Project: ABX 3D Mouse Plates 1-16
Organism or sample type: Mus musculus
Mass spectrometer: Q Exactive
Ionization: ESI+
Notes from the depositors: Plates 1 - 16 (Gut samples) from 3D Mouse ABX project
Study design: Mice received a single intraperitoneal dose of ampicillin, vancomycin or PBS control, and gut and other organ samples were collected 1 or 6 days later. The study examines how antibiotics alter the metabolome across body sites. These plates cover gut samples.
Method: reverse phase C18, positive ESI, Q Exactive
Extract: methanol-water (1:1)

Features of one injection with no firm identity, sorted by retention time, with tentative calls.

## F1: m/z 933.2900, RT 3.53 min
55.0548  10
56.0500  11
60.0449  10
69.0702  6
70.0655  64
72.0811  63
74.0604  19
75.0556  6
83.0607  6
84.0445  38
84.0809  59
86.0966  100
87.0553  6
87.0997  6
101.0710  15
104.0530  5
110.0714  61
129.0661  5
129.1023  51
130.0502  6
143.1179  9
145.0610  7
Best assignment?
By mass alone: 129.1023 C6H13N2O+, 110.0714 C5H8N3+, 86.0966 C5H12N+, 84.0809 C5H10N+, 84.0445 C4H6NO+, 74.0604 C3H8NO+, 72.0811 C4H10N+, 70.0655 C4H8N+. Commonly read as 110.0714 (histidine immonium), 86.0966 (leucine or isoleucine immonium), 84.0809 (lysine or pipecolate immonium), though other structures fit. Formula: undetermined. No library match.

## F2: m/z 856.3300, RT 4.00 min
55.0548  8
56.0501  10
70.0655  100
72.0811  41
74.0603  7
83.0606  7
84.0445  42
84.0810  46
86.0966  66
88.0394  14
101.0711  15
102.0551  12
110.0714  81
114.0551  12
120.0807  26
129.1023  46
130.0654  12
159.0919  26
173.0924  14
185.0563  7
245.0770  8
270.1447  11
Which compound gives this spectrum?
By mass alone: 159.0919 C10H11N2+, 129.1023 C6H13N2O+, 110.0714 C5H8N3+, 86.0966 C5H12N+, 84.0810 C5H10N+, 84.0445 C4H6NO+, 72.0811 C4H10N+, 70.0655 C4H8N+. Commonly read as 159.0919 (tryptophan immonium), 110.0714 (histidine immonium), 86.0966 (leucine or isoleucine immonium), though other structures fit. Formula: undetermined. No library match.

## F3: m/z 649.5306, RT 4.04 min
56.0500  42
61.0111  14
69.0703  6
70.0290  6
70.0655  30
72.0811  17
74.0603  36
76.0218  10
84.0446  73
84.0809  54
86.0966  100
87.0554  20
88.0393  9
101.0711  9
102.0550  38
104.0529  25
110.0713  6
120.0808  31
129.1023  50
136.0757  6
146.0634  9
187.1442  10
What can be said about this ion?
By mass alone: 129.1023 C6H13N2O+, 120.0808 C8H10N+, 102.0550 C4H8NO2+, 86.0966 C5H12N+, 84.0809 C5H10N+, 84.0446 C4H6NO+, 74.0603 C3H8NO+, 56.0500 C3H6N+. Commonly read as 120.0808 (phenylalanine immonium), 86.0966 (leucine or isoleucine immonium), 84.0809 (lysine or pipecolate immonium), though other structures fit. Candidate ion formulas, none certain: C42H69N2O3+ (85% of fragment height). Top candidate: [M+H]+ of C42H68N2O3. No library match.

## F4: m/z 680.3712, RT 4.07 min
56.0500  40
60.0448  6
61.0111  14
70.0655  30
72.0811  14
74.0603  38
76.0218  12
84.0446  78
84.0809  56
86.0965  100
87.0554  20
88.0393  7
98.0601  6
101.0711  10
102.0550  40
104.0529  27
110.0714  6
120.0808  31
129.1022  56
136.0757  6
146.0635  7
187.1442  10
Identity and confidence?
By mass alone: 129.1022 C6H13N2O+, 120.0808 C8H10N+, 102.0550 C4H8NO2+, 86.0965 C5H12N+, 84.0809 C5H10N+, 84.0446 C4H6NO+, 74.0603 C3H8NO+, 56.0500 C3H6N+. Commonly read as 120.0808 (phenylalanine immonium), 86.0965 (leucine or isoleucine immonium), 84.0809 (lysine or pipecolate immonium), though other structures fit. Formula: undetermined. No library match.

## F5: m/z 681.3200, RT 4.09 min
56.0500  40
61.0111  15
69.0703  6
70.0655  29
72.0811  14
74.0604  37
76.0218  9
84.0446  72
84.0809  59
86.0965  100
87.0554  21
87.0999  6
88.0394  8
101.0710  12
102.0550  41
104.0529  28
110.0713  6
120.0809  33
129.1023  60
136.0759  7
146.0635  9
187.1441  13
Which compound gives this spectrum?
By mass alone: 129.1023 C6H13N2O+, 120.0809 C8H10N+, 102.0550 C4H8NO2+, 86.0965 C5H12N+, 84.0809 C5H10N+, 84.0446 C4H6NO+, 74.0604 C3H8NO+, 56.0500 C3H6N+. Commonly read as 120.0809 (phenylalanine immonium), 86.0965 (leucine or isoleucine immonium), 84.0809 (lysine or pipecolate immonium), though other structures fit. Candidate ion formulas, none certain: C37H49N2O8S+ (98% of fragment height). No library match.

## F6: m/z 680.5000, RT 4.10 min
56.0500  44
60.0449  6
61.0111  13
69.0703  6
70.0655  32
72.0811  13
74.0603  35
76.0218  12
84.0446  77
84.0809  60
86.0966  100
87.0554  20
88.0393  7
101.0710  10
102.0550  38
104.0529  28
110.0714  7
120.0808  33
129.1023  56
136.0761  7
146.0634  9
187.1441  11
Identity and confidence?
By mass alone: 129.1023 C6H13N2O+, 120.0808 C8H10N+, 102.0550 C4H8NO2+, 86.0966 C5H12N+, 84.0809 C5H10N+, 84.0446 C4H6NO+, 74.0603 C3H8NO+, 56.0500 C3H6N+. Commonly read as 120.0808 (phenylalanine immonium), 86.0966 (leucine or isoleucine immonium), 84.0809 (lysine or pipecolate immonium), though other structures fit. Formula: undetermined. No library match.

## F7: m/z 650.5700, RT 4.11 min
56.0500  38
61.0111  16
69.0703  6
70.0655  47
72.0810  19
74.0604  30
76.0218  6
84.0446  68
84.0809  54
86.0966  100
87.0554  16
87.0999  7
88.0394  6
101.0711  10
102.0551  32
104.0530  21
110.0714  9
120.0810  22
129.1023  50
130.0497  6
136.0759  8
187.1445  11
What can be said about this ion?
By mass alone: 129.1023 C6H13N2O+, 102.0551 C4H8NO2+, 86.0966 C5H12N+, 84.0809 C5H10N+, 84.0446 C4H6NO+, 74.0604 C3H8NO+, 70.0655 C4H8N+, 56.0500 C3H6N+. Commonly read as 86.0966 (leucine or isoleucine immonium), 84.0809 (lysine or pipecolate immonium), 84.0446 (glutamate or glutamine fragment), though other structures fit. Formula: undetermined. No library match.

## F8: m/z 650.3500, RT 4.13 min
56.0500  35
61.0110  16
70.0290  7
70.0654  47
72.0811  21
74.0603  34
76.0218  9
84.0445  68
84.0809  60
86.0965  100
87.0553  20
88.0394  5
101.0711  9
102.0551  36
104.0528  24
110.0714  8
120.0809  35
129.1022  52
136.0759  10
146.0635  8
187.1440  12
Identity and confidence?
Best ion formula, uncertain: C33H49N5NaO7+. Another ion of the same compound would help confirm this.

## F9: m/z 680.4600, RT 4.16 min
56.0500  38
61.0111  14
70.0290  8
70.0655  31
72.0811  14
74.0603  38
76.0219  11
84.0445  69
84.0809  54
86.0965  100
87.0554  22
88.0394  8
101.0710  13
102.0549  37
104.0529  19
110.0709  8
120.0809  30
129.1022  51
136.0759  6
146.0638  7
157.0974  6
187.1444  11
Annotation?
By mass alone: 129.1022 C6H13N2O+, 102.0549 C4H8NO2+, 86.0965 C5H12N+, 84.0809 C5H10N+, 84.0445 C4H6NO+, 74.0603 C3H8NO+, 70.0655 C4H8N+, 56.0500 C3H6N+. Commonly read as 86.0965 (leucine or isoleucine immonium), 84.0809 (lysine or pipecolate immonium), 84.0445 (glutamate or glutamine fragment), though other structures fit. Formula: undetermined. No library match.

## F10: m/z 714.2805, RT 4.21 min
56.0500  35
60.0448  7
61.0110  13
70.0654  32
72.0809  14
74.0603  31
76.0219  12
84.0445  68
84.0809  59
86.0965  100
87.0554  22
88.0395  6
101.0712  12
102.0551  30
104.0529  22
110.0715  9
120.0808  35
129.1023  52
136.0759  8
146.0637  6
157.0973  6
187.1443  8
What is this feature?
By mass alone: 129.1023 C6H13N2O+, 120.0808 C8H10N+, 86.0965 C5H12N+, 84.0809 C5H10N+, 84.0445 C4H6NO+, 74.0603 C3H8NO+, 70.0654 C4H8N+, 56.0500 C3H6N+. Commonly read as 120.0808 (phenylalanine immonium), 86.0965 (leucine or isoleucine immonium), 84.0809 (lysine or pipecolate immonium), though other structures fit. Candidate ion formulas, none certain: C34H44N5O10S+ (100% of fragment height). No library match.

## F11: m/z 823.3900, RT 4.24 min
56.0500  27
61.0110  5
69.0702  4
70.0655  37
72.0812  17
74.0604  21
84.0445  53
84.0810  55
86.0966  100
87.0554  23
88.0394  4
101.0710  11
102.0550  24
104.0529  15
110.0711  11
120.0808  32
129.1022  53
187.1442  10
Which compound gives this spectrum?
By mass alone: 129.1022 C6H13N2O+, 120.0808 C8H10N+, 102.0550 C4H8NO2+, 86.0966 C5H12N+, 84.0810 C5H10N+, 84.0445 C4H6NO+, 70.0655 C4H8N+, 56.0500 C3H6N+. Commonly read as 120.0808 (phenylalanine immonium), 86.0966 (leucine or isoleucine immonium), 84.0810 (lysine or pipecolate immonium), though other structures fit. Formula: undetermined. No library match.

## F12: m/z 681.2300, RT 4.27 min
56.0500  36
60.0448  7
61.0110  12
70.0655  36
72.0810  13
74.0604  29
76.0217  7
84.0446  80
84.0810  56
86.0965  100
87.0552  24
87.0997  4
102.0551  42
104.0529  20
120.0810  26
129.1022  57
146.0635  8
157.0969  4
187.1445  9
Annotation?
By mass alone: 129.1022 C6H13N2O+, 102.0551 C4H8NO2+, 86.0965 C5H12N+, 84.0810 C5H10N+, 84.0446 C4H6NO+, 74.0604 C3H8NO+, 70.0655 C4H8N+, 56.0500 C3H6N+. Commonly read as 86.0965 (leucine or isoleucine immonium), 84.0810 (lysine or pipecolate immonium), 84.0446 (glutamate or glutamine fragment), though other structures fit. Candidate ion formulas, none certain: C26H41N4O15S+ (98% of fragment height). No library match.

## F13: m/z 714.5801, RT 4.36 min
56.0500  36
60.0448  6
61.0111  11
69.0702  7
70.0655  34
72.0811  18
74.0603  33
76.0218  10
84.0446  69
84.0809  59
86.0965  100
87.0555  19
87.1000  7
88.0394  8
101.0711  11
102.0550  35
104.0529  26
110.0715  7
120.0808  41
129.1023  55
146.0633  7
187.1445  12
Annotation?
By mass alone: 129.1023 C6H13N2O+, 120.0808 C8H10N+, 102.0550 C4H8NO2+, 86.0965 C5H12N+, 84.0809 C5H10N+, 84.0446 C4H6NO+, 70.0655 C4H8N+, 56.0500 C3H6N+. Commonly read as 120.0808 (phenylalanine immonium), 86.0965 (leucine or isoleucine immonium), 84.0809 (lysine or pipecolate immonium), though other structures fit. Formula: undetermined. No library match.

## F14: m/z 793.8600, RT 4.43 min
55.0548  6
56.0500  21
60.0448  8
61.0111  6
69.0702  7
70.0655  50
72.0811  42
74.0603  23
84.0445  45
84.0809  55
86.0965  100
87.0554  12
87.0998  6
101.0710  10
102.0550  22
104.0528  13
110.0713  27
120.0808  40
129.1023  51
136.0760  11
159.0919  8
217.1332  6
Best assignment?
By mass alone: 129.1023 C6H13N2O+, 120.0808 C8H10N+, 110.0713 C5H8N3+, 86.0965 C5H12N+, 84.0809 C5H10N+, 84.0445 C4H6NO+, 72.0811 C4H10N+, 70.0655 C4H8N+. Commonly read as 120.0808 (phenylalanine immonium), 110.0713 (histidine immonium), 86.0965 (leucine or isoleucine immonium), though other structures fit. Formula: undetermined. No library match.

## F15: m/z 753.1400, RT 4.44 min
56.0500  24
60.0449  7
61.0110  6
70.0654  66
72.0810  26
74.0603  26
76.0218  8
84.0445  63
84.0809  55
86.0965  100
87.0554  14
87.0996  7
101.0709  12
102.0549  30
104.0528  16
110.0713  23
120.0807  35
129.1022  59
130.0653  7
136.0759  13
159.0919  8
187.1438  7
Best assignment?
By mass alone: 129.1022 C6H13N2O+, 120.0807 C8H10N+, 102.0549 C4H8NO2+, 86.0965 C5H12N+, 84.0809 C5H10N+, 84.0445 C4H6NO+, 72.0810 C4H10N+, 70.0654 C4H8N+. Commonly read as 120.0807 (phenylalanine immonium), 86.0965 (leucine or isoleucine immonium), 84.0809 (lysine or pipecolate immonium), though other structures fit. Formula: undetermined. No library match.

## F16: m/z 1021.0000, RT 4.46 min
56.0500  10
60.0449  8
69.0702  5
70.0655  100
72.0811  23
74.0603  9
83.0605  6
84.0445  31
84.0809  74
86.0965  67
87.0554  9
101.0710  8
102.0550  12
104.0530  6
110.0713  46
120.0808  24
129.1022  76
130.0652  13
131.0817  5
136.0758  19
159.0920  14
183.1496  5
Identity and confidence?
By mass alone: 129.1022 C6H13N2O+, 120.0808 C8H10N+, 110.0713 C5H8N3+, 86.0965 C5H12N+, 84.0809 C5H10N+, 84.0445 C4H6NO+, 72.0811 C4H10N+, 70.0655 C4H8N+. Commonly read as 120.0808 (phenylalanine immonium), 110.0713 (histidine immonium), 86.0965 (leucine or isoleucine immonium), though other structures fit. Formula: undetermined. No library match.

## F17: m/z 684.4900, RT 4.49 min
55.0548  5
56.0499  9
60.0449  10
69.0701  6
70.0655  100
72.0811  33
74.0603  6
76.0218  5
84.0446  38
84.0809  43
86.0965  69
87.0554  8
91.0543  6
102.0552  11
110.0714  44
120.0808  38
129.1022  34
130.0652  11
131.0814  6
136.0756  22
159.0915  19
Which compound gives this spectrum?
By mass alone: 129.1022 C6H13N2O+, 120.0808 C8H10N+, 110.0714 C5H8N3+, 86.0965 C5H12N+, 84.0809 C5H10N+, 84.0446 C4H6NO+, 72.0811 C4H10N+, 70.0655 C4H8N+. Commonly read as 120.0808 (phenylalanine immonium), 110.0714 (histidine immonium), 86.0965 (leucine or isoleucine immonium), though other structures fit. Candidate ion formulas, none certain: C35H66N5O8+ (98% of fragment height). Top candidate: [M+H]+ of C35H65N5O8. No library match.

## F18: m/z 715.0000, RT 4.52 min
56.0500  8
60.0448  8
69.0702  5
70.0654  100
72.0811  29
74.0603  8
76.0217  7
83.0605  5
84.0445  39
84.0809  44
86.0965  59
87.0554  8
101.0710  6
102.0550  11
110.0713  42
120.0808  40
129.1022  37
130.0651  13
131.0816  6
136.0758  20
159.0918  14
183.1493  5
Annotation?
By mass alone: 129.1022 C6H13N2O+, 120.0808 C8H10N+, 110.0713 C5H8N3+, 86.0965 C5H12N+, 84.0809 C5H10N+, 84.0445 C4H6NO+, 72.0811 C4H10N+, 70.0654 C4H8N+. Commonly read as 120.0808 (phenylalanine immonium), 110.0713 (histidine immonium), 86.0965 (leucine or isoleucine immonium), though other structures fit. Formula: undetermined. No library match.

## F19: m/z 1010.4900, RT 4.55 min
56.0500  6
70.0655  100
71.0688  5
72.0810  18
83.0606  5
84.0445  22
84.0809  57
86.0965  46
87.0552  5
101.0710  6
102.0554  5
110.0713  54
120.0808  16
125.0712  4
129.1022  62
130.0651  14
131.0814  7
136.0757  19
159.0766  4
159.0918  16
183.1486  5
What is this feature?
By mass alone: 136.0757 C8H10NO+, 129.1022 C6H13N2O+, 110.0713 C5H8N3+, 86.0965 C5H12N+, 84.0809 C5H10N+, 84.0445 C4H6NO+, 72.0810 C4H10N+, 70.0655 C4H8N+. Commonly read as 136.0757 (tyrosine immonium), 110.0713 (histidine immonium), 86.0965 (leucine or isoleucine immonium), though other structures fit. Formula: undetermined. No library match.

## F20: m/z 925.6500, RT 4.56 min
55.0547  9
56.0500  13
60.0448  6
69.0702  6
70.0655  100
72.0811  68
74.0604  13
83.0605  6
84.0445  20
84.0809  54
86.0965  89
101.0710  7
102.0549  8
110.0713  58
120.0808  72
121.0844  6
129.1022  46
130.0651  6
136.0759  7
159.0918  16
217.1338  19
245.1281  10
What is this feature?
By mass alone: 129.1022 C6H13N2O+, 120.0808 C8H10N+, 110.0713 C5H8N3+, 86.0965 C5H12N+, 84.0809 C5H10N+, 84.0445 C4H6NO+, 72.0811 C4H10N+, 70.0655 C4H8N+. Commonly read as 120.0808 (phenylalanine immonium), 110.0713 (histidine immonium), 86.0965 (leucine or isoleucine immonium), though other structures fit. Formula: undetermined. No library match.

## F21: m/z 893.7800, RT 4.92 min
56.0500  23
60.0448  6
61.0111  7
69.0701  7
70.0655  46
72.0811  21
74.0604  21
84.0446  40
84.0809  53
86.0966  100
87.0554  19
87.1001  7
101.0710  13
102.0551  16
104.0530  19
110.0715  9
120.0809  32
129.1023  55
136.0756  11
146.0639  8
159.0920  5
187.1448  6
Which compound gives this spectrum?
By mass alone: 129.1023 C6H13N2O+, 120.0809 C8H10N+, 86.0966 C5H12N+, 84.0809 C5H10N+, 84.0446 C4H6NO+, 72.0811 C4H10N+, 70.0655 C4H8N+, 56.0500 C3H6N+. Commonly read as 120.0809 (phenylalanine immonium), 86.0966 (leucine or isoleucine immonium), 84.0809 (lysine or pipecolate immonium), though other structures fit. Formula: undetermined. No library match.

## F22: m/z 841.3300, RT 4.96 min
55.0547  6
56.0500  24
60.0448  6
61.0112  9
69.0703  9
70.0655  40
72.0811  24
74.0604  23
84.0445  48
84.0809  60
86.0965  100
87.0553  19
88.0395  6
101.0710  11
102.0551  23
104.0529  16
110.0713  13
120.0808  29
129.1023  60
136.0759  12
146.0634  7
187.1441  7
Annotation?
By mass alone: 129.1023 C6H13N2O+, 120.0808 C8H10N+, 86.0965 C5H12N+, 84.0809 C5H10N+, 84.0445 C4H6NO+, 72.0811 C4H10N+, 70.0655 C4H8N+, 56.0500 C3H6N+. Commonly read as 120.0808 (phenylalanine immonium), 86.0965 (leucine or isoleucine immonium), 84.0809 (lysine or pipecolate immonium), though other structures fit. Formula: undetermined. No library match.
